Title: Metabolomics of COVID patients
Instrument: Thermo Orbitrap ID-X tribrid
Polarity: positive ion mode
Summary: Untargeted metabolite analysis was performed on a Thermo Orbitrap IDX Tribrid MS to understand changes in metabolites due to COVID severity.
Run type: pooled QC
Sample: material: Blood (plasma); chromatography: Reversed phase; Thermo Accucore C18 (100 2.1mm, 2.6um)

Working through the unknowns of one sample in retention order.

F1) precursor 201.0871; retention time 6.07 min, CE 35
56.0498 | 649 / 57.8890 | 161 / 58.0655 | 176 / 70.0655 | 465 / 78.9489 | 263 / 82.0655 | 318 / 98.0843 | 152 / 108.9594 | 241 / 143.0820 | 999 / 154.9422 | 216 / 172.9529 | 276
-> Tentative composition C8H13N2O4+. Possibly formed in the source. (p = 0.67).
Peak formulas, by exact mass: 143.0820 C6H11N2O2+; 82.0655 C5H8N+; 70.0655 C4H8N+; 58.0655 C3H8N+; 56.0498 C3H6N+

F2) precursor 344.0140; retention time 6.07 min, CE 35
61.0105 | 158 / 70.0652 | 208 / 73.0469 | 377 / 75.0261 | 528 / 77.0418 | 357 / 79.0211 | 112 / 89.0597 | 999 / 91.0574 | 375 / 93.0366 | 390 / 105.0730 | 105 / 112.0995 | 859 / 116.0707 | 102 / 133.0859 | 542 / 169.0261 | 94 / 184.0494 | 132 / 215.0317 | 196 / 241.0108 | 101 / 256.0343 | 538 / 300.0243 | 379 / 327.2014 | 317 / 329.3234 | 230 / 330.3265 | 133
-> Mass differences fit CO2 to 300.0243. Low-mass fragments fit 133.0859 C6H13O3+, 116.0707 C5H10NO2+, 89.0597 C4H9O2+, 70.0652 C4H8N+. Commonly read as 133.0859 (polyethylene glycol unit), 89.0597 (polyethylene glycol unit), 70.0652 (proline immonium), though other structures fit. The spectrum may be mixed.

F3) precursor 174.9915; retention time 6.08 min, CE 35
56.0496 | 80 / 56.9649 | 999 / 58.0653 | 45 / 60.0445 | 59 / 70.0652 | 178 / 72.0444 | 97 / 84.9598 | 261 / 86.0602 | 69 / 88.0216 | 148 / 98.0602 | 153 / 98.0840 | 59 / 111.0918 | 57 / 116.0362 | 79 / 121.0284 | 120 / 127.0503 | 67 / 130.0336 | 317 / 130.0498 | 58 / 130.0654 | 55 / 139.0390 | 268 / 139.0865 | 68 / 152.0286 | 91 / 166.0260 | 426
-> Not annotated. The spectrum may be mixed.

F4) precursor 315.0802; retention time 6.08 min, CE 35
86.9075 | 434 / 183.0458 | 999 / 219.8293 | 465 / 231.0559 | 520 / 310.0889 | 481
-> Composition C10H16N2NaO8+; not identified further. Another ion of the same compound would help confirm this. Some main peaks are unassigned, so the spectrum may be mixed.

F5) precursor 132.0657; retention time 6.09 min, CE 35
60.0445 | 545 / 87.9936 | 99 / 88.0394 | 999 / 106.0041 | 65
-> Ion C5H10NO3+, likely [M+H]+ of C5H9NO3; structure open. (p = 0.72).
Peak formulas, by exact mass: 88.0394 C3H6NO2+; 60.0445 C2H6NO+

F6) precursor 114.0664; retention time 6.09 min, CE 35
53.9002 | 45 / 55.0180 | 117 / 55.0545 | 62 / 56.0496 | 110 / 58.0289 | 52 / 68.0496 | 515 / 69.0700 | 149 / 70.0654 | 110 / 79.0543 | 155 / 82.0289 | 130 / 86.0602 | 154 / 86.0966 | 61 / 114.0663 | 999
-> Ion C4H8N3O+, likely [M+H]+ of C4H7N3O; structure open. The spectrum may be mixed.

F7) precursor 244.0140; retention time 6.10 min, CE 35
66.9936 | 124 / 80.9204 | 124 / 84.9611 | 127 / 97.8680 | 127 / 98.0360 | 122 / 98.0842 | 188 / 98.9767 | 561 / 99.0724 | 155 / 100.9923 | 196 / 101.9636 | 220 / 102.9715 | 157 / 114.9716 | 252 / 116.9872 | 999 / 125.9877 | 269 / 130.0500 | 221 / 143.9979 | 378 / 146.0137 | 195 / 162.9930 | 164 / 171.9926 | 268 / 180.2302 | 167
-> Likely iron adduct ion: FeC7H12N2O4+. (p = 0.89)

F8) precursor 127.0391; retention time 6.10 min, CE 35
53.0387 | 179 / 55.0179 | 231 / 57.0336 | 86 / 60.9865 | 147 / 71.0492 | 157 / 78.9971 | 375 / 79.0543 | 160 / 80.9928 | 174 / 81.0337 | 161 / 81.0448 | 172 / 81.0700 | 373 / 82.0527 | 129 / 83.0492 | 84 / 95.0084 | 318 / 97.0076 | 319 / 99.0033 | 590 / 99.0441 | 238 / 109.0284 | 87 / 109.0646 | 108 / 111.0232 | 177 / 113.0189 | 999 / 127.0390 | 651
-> Tentative composition C6H7O3+. Some main peaks are unassigned, so the spectrum may be mixed.

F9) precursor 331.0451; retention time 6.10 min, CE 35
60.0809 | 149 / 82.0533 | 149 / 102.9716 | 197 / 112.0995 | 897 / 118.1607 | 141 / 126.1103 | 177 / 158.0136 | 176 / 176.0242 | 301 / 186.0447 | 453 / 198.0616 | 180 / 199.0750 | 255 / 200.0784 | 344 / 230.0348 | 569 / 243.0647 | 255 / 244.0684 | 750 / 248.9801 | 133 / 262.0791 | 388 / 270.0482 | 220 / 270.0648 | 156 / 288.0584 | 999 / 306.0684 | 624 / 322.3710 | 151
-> Likely calcium adduct ion: CaC10H15N2O8+. This scan alone may not settle the call. (p = 0.70)

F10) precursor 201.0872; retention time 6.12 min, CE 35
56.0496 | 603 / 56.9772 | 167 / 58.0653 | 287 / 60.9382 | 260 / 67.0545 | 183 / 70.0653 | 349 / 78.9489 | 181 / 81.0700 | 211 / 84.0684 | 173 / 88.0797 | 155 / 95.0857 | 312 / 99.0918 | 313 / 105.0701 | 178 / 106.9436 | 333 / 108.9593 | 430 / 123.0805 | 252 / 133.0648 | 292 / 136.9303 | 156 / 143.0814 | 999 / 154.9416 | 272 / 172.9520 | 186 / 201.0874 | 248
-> Tentative composition C8H13N2O4+. Possibly formed in the source. (p = 0.57).
Peak formulas, by exact mass: 201.0874 C8H13N2O4+ precursor; 143.0814 C6H11N2O2+; 99.0918 C5H11N2+; 95.0857 C7H11+; 81.0700 C6H9+; 70.0653 C4H8N+; 67.0545 C5H7+; 58.0653 C3H8N+; 56.0496 C3H6N+

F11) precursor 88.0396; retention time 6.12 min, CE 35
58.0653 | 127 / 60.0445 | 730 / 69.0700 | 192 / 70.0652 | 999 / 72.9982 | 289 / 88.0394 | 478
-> Tentative composition C3H6NO2+. Possibly formed in the source.

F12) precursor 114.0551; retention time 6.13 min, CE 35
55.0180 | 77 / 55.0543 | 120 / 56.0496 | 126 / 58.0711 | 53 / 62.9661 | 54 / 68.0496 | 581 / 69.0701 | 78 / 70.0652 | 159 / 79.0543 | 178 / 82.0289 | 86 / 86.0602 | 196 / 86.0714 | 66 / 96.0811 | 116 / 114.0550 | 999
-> Ion C5H8NO2+, likely [M+H]+ of C5H7NO2; structure open. (p = 0.72) The spectrum may be mixed.
Peak formulas, by exact mass: 114.0550 C5H8NO2+ precursor; 86.0602 C4H8NO+; 82.0289 C4H4NO+; 70.0652 C4H8N+; 68.0496 C4H6N+; 56.0496 C3H6N+; 55.0543 C4H7+; 55.0180 C3H3O+

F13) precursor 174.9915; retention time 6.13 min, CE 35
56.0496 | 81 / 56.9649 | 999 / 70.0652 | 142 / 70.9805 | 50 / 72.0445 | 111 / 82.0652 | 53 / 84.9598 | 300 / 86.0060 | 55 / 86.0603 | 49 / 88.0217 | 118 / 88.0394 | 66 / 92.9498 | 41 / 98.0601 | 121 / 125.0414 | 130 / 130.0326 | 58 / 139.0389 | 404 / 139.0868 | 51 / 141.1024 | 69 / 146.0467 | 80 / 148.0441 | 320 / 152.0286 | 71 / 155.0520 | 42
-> Likely calcium adduct ion: CaC4H7O5+. (p = 0.53) The spectrum may be mixed.

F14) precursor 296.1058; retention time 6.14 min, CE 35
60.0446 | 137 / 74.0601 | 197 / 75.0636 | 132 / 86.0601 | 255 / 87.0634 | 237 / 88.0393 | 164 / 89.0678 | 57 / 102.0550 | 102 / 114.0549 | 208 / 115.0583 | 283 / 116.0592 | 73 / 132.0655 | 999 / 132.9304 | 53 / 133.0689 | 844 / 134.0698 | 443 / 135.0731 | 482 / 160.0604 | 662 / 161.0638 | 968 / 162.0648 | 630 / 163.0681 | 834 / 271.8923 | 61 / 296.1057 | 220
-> Low-mass fragments fit 132.0655 C5H10NO3+, 114.0549 C5H8NO2+, 102.0550 C4H8NO2+, 88.0393 C3H6NO2+, 86.0601 C4H8NO+, 74.0601 C3H8NO+, 60.0446 C2H6NO+.

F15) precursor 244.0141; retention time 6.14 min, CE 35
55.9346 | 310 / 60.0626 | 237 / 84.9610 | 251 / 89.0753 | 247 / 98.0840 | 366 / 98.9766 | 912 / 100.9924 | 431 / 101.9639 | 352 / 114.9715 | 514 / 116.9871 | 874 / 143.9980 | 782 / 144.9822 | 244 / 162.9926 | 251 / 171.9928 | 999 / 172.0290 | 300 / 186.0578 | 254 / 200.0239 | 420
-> Likely iron adduct ion: FeC7H12N2O4+. (p = 0.89)
